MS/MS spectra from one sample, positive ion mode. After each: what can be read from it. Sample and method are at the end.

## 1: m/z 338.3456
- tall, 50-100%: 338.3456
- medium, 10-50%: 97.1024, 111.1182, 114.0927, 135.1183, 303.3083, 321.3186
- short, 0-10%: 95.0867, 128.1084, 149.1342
Fragments with one fitting formula: 135.1183 C10H15+, 128.1084 C7H14NO+, 114.0927 C6H12NO+, 111.1182 C8H15+, 97.1024 C7H13+, 95.0867 C7H11+. No confident formula. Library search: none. RT = 55.7 min

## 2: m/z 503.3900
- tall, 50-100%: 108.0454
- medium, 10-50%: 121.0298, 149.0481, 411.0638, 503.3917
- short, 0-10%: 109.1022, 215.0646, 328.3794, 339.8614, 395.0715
Fragments with one fitting formula: 109.1022 C8H13+, 108.0454 C6H6NO+. No confident formula. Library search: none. RT = 56.7 min

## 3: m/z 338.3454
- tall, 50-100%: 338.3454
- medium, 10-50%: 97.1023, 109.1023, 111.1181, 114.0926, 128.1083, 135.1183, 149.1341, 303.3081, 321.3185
Fragments with one fitting formula: 135.1183 C10H15+, 128.1083 C7H14NO+, 114.0926 C6H12NO+, 111.1181 C8H15+, 109.1023 C8H13+, 97.1023 C7H13+. No confident formula. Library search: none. RT = 56.8 min

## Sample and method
Source: Mus musculus
Instrument: LTQ Orbitrap Velos
Study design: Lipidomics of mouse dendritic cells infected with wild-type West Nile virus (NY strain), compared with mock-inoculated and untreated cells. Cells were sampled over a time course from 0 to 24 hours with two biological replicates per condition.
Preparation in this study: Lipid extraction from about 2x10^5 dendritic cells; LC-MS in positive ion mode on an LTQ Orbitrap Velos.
Sample: material: dendritic cells; treatment: West Nile virus wild type (WNV-NY); time: 8 h; method: lipidomics, positive mode, LTQ Orbitrap Velos
Study: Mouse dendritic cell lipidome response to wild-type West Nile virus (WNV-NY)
